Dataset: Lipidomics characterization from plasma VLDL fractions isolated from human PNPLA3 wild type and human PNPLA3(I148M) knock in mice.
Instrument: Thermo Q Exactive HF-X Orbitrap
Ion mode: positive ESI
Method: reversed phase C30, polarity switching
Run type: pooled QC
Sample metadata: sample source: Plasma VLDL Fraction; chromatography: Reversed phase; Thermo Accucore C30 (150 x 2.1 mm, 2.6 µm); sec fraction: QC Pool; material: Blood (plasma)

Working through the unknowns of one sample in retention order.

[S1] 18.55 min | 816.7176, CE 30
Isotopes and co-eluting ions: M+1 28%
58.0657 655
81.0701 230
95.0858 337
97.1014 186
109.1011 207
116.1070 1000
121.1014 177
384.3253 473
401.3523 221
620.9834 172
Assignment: Fragments with one fitting formula: 121.1014 C9H13+, 116.1070 C6H14NO+, 109.1011 C8H13+, 97.1014 C7H13+, 95.0858 C7H11+, 81.0701 C6H9+, 58.0657 C3H8N+.

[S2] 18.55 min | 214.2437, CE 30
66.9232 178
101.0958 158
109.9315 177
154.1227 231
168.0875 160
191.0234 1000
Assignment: Not annotated.

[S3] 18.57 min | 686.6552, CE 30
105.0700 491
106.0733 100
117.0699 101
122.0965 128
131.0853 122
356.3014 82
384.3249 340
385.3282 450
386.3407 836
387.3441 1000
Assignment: Fragments with one fitting formula: 131.0853 C10H11+, 122.0965 C8H12N+, 117.0699 C9H9+, 105.0700 C8H9+. The spectrum may be mixed.

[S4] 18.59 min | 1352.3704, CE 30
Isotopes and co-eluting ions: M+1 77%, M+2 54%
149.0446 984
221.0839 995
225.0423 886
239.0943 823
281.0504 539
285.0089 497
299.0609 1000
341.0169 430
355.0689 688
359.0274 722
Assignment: Fragments with one fitting formula: 149.0446 C5H9O5+.

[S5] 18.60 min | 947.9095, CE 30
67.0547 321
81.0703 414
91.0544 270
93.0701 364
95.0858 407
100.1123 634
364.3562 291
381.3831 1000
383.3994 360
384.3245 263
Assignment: Fragments with one fitting formula: 100.1123 C6H14N+, 95.0858 C7H11+, 93.0701 C7H9+, 91.0544 C7H7+, 81.0703 C6H9+, 67.0547 C5H7+. Commonly read as 91.0544 (benzyl or tropylium), though other structures fit. The spectrum may be mixed.

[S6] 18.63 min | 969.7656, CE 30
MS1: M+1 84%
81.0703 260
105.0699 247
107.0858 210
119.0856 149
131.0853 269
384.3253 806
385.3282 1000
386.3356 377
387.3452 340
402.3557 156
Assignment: Fragments with one fitting formula: 131.0853 C10H11+, 119.0856 C9H11+, 107.0858 C8H11+, 105.0699 C8H9+, 81.0703 C6H9+.

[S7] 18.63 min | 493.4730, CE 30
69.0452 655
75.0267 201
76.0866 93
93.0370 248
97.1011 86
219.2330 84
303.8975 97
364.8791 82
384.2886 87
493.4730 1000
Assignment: Fragments with one fitting formula: 97.1011 C7H13+, 76.0866 C2H10N3+, 69.0452 C3H5N2+.

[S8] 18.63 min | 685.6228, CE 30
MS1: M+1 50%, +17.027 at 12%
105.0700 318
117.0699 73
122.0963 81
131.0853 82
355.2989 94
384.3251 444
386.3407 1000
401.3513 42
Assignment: Ion formula probably C44H81N2O3+.

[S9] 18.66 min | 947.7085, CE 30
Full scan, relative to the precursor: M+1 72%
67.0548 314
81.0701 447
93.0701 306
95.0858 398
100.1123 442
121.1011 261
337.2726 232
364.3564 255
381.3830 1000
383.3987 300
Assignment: The ion is C61H96NaO6+. Another ion of the same compound would help confirm this. (p = 0.98).
Peaks: 67.0548 C5H7+; 81.0701 C6H9+; 93.0701 C7H9+; 95.0858 C7H11+; 121.1011 C9H13+; 337.2726 C19H38NaO3+

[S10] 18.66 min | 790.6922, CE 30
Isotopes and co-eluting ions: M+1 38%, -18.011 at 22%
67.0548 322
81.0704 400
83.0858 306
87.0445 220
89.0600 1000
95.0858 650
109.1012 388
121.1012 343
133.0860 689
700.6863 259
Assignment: Fragments with one fitting formula: 133.0860 C6H13O3+, 121.1012 C9H13+, 109.1012 C8H13+, 95.0858 C7H11+, 89.0600 C4H9O2+, 87.0445 C4H7O2+, 83.0858 C6H11+, 81.0704 C6H9+, 67.0548 C5H7+. Commonly read as 133.0860 (polyethylene glycol unit), 89.0600 (polyethylene glycol unit), though other structures fit.

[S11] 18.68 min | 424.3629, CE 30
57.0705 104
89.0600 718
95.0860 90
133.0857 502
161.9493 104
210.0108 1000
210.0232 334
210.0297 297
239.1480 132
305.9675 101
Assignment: Ion formula probably C22H50NO6+.

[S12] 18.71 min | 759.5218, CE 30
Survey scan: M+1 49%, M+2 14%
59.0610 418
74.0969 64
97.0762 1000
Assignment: Fragments with one fitting formula: 97.0762 C5H9N2+, 74.0969 C4H12N+.

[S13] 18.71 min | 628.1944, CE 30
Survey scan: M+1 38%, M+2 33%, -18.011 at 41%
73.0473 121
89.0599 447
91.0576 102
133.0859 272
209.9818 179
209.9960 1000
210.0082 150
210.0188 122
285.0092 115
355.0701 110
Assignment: Fragments with one fitting formula: 133.0859 C6H13O3+, 89.0599 C4H9O2+. Commonly read as 133.0859 (polyethylene glycol unit), 89.0599 (polyethylene glycol unit), though other structures fit.

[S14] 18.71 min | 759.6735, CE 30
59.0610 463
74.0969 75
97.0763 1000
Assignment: Fragments with one fitting formula: 97.0763 C5H9N2+, 74.0969 C4H12N+. The spectrum may be mixed.

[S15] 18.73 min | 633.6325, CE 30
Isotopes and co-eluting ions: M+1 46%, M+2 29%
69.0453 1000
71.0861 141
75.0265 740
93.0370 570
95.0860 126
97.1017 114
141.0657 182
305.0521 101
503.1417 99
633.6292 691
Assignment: Fragments with one fitting formula: 141.0657 C6H9N2O2+, 97.1017 C7H13+, 95.0860 C7H11+, 71.0861 C5H11+, 69.0453 C3H5N2+.

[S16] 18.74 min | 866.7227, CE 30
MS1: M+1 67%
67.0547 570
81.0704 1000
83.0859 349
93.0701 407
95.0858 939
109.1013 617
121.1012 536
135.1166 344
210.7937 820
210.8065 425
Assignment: Ion formula probably C55H96NO6+.
Peaks: 67.0547 C5H7+; 81.0704 C6H9+; 83.0859 C6H11+; 93.0701 C7H9+; 95.0858 C7H11+; 109.1013 C8H13+; 121.1012 C9H13+; 135.1166 C10H15+

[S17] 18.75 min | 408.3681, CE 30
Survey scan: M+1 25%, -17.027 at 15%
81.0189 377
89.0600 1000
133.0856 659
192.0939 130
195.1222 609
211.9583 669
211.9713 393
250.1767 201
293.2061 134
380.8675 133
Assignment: Ion formula probably C22H50NO5+. The call may need more than this one scan. (p = 0.71).
Ranked candidates for C22H46O5 [M+NH4]+: 2-[2-[2-(2-tetradecoxyethoxy)ethoxy]ethoxy]ethanol, CCCCCCCCCCCCCCOCCOCCOCCOCCO (19%); not listed (81%)
Peaks: 81.0189 CH5O4+; 195.1222 C8H19O5+

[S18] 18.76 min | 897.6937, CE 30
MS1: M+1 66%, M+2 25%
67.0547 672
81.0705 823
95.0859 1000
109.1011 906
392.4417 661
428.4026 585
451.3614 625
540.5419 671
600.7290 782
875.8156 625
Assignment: The ion is C57H94NaO6+. Another ion of the same compound would help confirm this.

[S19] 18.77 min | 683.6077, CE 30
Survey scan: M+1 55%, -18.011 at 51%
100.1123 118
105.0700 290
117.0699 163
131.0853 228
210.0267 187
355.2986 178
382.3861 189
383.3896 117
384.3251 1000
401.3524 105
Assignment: Fragments with one fitting formula: 131.0853 C10H11+, 117.0699 C9H9+, 105.0700 C8H9+, 100.1123 C6H14N+.

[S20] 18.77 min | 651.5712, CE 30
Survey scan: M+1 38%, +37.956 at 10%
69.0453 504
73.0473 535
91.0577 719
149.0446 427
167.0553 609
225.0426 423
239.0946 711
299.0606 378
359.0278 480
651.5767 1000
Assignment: Fragments with one fitting formula: 149.0446 C5H9O5+, 69.0453 C3H5N2+.

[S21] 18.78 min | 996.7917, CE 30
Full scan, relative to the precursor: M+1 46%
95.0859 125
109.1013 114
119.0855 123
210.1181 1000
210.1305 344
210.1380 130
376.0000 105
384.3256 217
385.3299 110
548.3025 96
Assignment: Fragments with one fitting formula: 119.0855 C9H11+, 109.1013 C8H13+, 95.0859 C7H11+.

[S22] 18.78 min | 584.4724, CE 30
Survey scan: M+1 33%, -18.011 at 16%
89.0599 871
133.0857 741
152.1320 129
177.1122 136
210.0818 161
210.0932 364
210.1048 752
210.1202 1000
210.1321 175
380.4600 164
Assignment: Ion formula probably C30H66NO9+. This scan alone may not settle the call.

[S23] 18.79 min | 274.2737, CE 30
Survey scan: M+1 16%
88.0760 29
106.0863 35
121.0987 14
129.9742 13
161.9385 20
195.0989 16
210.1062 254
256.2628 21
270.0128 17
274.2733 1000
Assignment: Ion formula probably C16H36NO2+. The call may need more than this one scan.

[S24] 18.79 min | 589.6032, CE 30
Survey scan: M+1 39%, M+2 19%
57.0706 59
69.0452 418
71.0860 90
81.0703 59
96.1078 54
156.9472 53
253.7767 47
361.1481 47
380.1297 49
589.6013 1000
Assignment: Formula candidates: C39H77N2O+ (28% of fragment height). Fragments with one fitting formula: 81.0703 C6H9+, 71.0860 C5H11+, 69.0452 C3H5N2+.

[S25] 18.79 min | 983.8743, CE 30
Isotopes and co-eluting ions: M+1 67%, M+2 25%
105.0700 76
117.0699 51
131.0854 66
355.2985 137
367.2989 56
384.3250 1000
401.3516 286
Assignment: Fragments with one fitting formula: 131.0854 C10H11+, 117.0699 C9H9+, 105.0700 C8H9+.

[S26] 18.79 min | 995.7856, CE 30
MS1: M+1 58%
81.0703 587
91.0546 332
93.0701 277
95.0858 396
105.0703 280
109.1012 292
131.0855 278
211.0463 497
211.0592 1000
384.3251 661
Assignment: Fragments with one fitting formula: 131.0855 C10H11+, 109.1012 C8H13+, 105.0703 C8H9+, 95.0858 C7H11+, 93.0701 C7H9+, 91.0546 C7H7+, 81.0703 C6H9+. Commonly read as 91.0546 (benzyl or tropylium), though other structures fit.

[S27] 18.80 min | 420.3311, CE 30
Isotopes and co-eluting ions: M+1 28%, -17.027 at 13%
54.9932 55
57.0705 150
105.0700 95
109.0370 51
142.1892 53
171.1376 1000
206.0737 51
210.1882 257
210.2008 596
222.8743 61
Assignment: [M+NH4]+ of C22H42O6; a weak lead is Triethylene glycol bis(2-ethylhexanoate), CCCCC(CC)C(=O)OCCOCCOCCOC(=O)C(CC)CCCC or something close to it. This scan alone may not settle the call. (p = 0.69).
Ranked candidates for C22H42O6 [M+NH4]+: Triethylene glycol bis(2-ethylhexanoate), CCCCC(CC)C(=O)OCCOCCOCCOC(=O)C(CC)CCCC (41%); 2-[2-(2-octanoyloxyethoxy)ethoxy]ethyl octanoate, CCCCCCCC(=O)OCCOCCOCCOC(=O)CCCCCCC (3%); CCCC(CCC)C(=O)OCCOCCOCCOC(=O)C(CCC)CCC (in silico) (3%); not listed (53%)
Peaks: 57.0705 C4H9+; 105.0700 C8H9+; 171.1376 C10H19O2+

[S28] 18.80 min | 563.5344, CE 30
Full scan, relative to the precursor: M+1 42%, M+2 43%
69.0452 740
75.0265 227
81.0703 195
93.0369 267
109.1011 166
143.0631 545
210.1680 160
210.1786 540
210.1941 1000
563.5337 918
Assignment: Fragments with one fitting formula: 109.1011 C8H13+, 81.0703 C6H9+, 69.0452 C3H5N2+.

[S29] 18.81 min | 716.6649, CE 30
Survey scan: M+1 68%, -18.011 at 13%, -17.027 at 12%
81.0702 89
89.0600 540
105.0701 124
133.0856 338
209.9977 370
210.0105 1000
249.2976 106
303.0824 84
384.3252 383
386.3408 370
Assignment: Fragments with one fitting formula: 133.0856 C6H13O3+, 105.0701 C8H9+, 89.0600 C4H9O2+, 81.0702 C6H9+. Commonly read as 133.0856 (polyethylene glycol unit), 89.0600 (polyethylene glycol unit), though other structures fit.

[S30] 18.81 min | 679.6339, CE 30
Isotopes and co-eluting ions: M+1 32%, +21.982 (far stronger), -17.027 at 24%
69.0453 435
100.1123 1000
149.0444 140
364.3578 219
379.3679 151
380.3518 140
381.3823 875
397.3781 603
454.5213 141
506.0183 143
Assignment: Fragments with one fitting formula: 149.0444 C5H9O5+, 100.1123 C6H14N+.

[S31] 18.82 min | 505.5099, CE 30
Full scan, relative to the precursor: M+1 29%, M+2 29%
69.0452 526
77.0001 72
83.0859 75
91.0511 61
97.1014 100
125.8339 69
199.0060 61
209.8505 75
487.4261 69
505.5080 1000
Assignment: Formula candidates: C33H65N2O+ (42% of fragment height). Fragments with one fitting formula: 97.1014 C7H13+, 83.0859 C6H11+, 69.0452 C3H5N2+.

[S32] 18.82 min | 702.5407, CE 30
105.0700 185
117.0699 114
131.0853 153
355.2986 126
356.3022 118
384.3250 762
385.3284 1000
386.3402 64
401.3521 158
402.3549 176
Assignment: Fragments with one fitting formula: 131.0853 C10H11+, 117.0699 C9H9+, 105.0700 C8H9+. The spectrum may be mixed.

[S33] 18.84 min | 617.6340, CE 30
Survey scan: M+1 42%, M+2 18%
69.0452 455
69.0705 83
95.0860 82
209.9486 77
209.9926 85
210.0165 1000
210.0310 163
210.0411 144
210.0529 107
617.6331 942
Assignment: Fragments with one fitting formula: 95.0860 C7H11+, 69.0452 C3H5N2+.

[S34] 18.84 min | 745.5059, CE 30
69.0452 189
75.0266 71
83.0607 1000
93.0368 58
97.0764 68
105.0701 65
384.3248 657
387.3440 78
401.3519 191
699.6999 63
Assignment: Formula candidates: C36H69N6O10+ (71% of fragment height). Fragments with one fitting formula: 105.0701 C8H9+, 97.0764 C5H9N2+, 83.0607 C4H7N2+, 69.0452 C3H5N2+. The spectrum may be mixed.
